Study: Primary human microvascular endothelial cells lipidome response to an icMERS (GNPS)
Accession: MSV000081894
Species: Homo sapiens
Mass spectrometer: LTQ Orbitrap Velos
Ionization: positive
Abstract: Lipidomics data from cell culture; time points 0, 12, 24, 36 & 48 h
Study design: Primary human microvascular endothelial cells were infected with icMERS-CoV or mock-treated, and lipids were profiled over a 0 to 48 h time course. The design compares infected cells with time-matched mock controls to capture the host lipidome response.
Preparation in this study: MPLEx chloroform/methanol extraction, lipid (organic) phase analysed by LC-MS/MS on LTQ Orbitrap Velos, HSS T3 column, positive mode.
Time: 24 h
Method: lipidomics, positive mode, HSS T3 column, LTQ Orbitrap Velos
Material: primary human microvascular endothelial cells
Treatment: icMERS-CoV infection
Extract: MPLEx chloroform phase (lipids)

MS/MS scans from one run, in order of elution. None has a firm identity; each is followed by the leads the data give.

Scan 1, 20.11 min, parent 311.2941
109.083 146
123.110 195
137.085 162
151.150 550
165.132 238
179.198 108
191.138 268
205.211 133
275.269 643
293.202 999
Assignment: Best ion formula, uncertain: C20H39O2+. This scan alone may not settle the call. Some main peaks are unassigned, so the spectrum may be mixed.

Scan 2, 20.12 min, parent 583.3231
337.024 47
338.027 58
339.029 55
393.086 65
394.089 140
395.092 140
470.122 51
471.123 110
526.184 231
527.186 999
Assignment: Composition C32H48NaO8+; not identified further. This scan alone may not settle the call.

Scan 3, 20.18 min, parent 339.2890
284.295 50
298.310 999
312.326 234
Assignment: Composition C21H39O3+; not identified further. This scan alone may not settle the call. Some main peaks are unassigned, so the spectrum may be mixed.

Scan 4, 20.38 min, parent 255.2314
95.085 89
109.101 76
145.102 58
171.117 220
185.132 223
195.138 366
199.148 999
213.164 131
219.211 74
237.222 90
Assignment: Small ions: 109.101 C8H13+, 95.085 C7H11+. Formula: undetermined. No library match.

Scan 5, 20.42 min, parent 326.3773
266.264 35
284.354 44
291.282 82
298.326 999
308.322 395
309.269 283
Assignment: Best ion formula, uncertain: C22H48N+. Some main peaks are unassigned, so the spectrum may be mixed.

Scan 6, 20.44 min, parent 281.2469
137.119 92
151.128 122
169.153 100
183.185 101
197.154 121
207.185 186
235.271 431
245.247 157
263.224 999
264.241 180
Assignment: Best ion formula, uncertain: C18H33O2+. Some main peaks are unassigned, so the spectrum may be mixed.

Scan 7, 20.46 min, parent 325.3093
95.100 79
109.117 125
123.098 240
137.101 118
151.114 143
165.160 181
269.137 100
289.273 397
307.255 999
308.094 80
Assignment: Composition C21H41O2+; not identified further. This scan alone may not settle the call. Some main peaks are unassigned, so the spectrum may be mixed.

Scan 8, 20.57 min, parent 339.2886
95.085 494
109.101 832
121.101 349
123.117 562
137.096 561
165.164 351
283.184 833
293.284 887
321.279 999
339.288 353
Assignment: Likely formula C21H38O3 ([M+H]+, ion C21H39O3+).
Fragment ions: 95.085: C7H11+ | 109.101: C8H13+ | 121.101: C9H13+ | 123.117: C9H15+ | 137.096: C9H13O+ | 165.164: C12H21+ | 293.284: C20H37O+ | 321.279: C21H37O2+ | 339.288: precursor

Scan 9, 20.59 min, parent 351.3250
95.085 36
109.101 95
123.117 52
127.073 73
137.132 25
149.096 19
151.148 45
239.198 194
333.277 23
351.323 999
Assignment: Small ions: 151.148 C11H19+, 149.096 C10H13O+, 137.132 C10H17+, 123.117 C9H15+, 109.101 C8H13+, 95.085 C7H11+. Formula: undetermined. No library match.

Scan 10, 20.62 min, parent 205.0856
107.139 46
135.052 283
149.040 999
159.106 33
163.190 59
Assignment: Best ion formula, uncertain: C12H13O3+. This scan alone may not settle the call.

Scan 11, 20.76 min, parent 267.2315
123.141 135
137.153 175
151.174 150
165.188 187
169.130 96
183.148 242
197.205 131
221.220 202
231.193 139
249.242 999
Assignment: Best ion formula, uncertain: C17H31O2+. Some main peaks are unassigned, so the spectrum may be mixed.

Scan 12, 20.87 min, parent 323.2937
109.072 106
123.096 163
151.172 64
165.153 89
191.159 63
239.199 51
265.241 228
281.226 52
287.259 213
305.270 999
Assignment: Composition C21H39O2+; not identified further. This scan alone may not settle the call. Some main peaks are unassigned, so the spectrum may be mixed.

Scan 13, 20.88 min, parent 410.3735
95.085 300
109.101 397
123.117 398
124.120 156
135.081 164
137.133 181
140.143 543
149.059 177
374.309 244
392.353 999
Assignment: Small ions: 140.143 C9H18N+, 137.133 C10H17+, 135.081 C9H11O+, 123.117 C9H15+, 109.101 C8H13+, 95.085 C7H11+. Formula: undetermined. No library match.

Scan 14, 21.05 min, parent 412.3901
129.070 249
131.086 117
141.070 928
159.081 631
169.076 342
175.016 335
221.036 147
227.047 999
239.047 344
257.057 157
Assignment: Small ions: 141.070 C11H9+, 131.086 C10H11+, 129.070 C10H9+. Formula: undetermined. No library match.

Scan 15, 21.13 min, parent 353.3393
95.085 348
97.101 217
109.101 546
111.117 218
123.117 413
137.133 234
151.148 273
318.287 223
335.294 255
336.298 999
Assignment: Small ions: 151.148 C11H19+, 137.133 C10H17+, 123.117 C9H15+, 111.117 C8H15+, 109.101 C8H13+, 97.101 C7H13+, 95.085 C7H11+. Formula: undetermined. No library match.

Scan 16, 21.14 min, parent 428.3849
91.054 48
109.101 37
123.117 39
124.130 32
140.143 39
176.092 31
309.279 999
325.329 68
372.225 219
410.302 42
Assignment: Ranked ion formulas (unconfirmed): C24H50N3O3+ (55% of fragment height). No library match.

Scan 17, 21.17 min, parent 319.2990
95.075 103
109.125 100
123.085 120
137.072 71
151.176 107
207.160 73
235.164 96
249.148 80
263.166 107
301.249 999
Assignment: Composition C22H39O+; not identified further. This scan alone may not settle the call. Some main peaks are unassigned, so the spectrum may be mixed.

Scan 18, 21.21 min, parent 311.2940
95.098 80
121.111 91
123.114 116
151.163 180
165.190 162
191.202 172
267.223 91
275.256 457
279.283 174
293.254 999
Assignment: Best ion formula, uncertain: C20H39O2+. Some main peaks are unassigned, so the spectrum may be mixed.

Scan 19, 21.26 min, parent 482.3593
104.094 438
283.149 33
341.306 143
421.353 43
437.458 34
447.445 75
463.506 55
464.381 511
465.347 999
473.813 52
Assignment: Composition C24H53NO6P+; not identified further. This scan alone may not settle the call. Some main peaks are unassigned, so the spectrum may be mixed.

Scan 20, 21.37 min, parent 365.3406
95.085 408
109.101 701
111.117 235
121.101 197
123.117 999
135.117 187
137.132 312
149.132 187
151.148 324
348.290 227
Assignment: Likely formula C24H44O2 ([M+H]+, ion C24H45O2+).
Fragment ions: 95.085: C7H11+ | 109.101: C8H13+ | 111.117: C8H15+ | 121.101: C9H13+ | 123.117: C9H15+ | 135.117: C10H15+ | 137.132: C10H17+ | 149.132: C11H17+ | 151.148: C11H19+

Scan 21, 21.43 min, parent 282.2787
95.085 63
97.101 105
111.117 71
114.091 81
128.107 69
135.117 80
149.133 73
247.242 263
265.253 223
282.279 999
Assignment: Tentatively the lipid FA 18:1 amide (C18H35NO, [M+H]+).
Fragment ions: 95.085: C7H11+ | 97.101: C7H13+ | 111.117: C8H15+ | 114.091: C6H12NO+ | 128.107: C7H14NO+ | 135.117: C10H15+ | 149.133: C11H17+ | 247.242: C18H31+ | 265.253: C18H33O+ | 282.279: precursor

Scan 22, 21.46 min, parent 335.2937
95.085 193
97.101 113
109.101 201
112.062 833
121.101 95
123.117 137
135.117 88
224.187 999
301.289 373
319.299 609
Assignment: Best ion formula, uncertain: C22H39O2+. This ion alone may not settle the call. Some main peaks are unassigned, so the spectrum may be mixed.

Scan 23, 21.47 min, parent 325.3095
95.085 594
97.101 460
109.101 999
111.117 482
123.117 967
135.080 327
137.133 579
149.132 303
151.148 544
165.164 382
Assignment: Likely formula C21H40O2 ([M+H]+, ion C21H41O2+).
Fragment ions: 95.085: C7H11+ | 97.101: C7H13+ | 109.101: C8H13+ | 111.117: C8H15+ | 123.117: C9H15+ | 137.133: C10H17+ | 149.132: C11H17+ | 151.148: C11H19+ | 165.164: C12H21+

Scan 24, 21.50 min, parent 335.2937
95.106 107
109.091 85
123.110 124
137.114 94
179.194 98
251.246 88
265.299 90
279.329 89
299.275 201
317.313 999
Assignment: Composition C22H39O2+; not identified further. This scan alone may not settle the call. Some main peaks are unassigned, so the spectrum may be mixed.

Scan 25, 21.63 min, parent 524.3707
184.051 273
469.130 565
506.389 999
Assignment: Best ion formula, uncertain: C26H55NO7P+. This scan alone may not settle the call. Some main peaks are unassigned, so the spectrum may be mixed.

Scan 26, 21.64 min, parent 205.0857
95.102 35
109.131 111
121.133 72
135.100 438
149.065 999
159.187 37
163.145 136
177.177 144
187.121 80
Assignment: Best ion formula, uncertain: C12H13O3+. This scan alone may not settle the call. Some main peaks are unassigned, so the spectrum may be mixed.

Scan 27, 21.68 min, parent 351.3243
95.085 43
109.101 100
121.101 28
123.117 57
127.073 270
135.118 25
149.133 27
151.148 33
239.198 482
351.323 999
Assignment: Small ions: 151.148 C11H19+, 123.117 C9H15+, 121.101 C9H13+, 109.101 C8H13+, 95.085 C7H11+. Formula: undetermined. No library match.

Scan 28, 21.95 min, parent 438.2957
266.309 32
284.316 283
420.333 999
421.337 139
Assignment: Composition C21H45NO6P+; not identified further. This scan alone may not settle the call. Some main peaks are unassigned, so the spectrum may be mixed.

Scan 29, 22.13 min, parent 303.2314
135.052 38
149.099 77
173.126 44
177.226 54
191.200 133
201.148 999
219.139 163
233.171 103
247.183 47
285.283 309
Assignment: Composition C20H31O2+; not identified further. This scan alone may not settle the call. Some main peaks are unassigned, so the spectrum may be mixed.

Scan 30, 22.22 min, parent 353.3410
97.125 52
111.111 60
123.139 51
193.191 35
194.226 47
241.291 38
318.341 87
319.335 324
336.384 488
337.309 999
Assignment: Best ion formula, uncertain: C23H45O2+.
Fragment ions: 337.309: C22H41O2+

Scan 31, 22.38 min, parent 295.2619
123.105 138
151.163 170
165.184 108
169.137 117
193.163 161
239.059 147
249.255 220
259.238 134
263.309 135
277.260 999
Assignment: Best ion formula, uncertain: C19H35O2+. This scan alone may not settle the call. Some main peaks are unassigned, so the spectrum may be mixed.

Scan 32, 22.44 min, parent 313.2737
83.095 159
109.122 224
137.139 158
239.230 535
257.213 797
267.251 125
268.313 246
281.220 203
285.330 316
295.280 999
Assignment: Composition C19H37O3+; not identified further. This scan alone may not settle the call. Some main peaks are unassigned, so the spectrum may be mixed.

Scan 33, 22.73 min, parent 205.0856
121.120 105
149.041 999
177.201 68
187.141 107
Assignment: Composition C12H13O3+; not identified further. This scan alone may not settle the call. Some main peaks are unassigned, so the spectrum may be mixed.

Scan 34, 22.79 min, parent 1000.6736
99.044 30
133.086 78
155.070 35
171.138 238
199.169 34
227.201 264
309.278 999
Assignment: Small ions: 171.138 C10H19O2+, 133.086 C6H13O3+. Formula: undetermined. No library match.
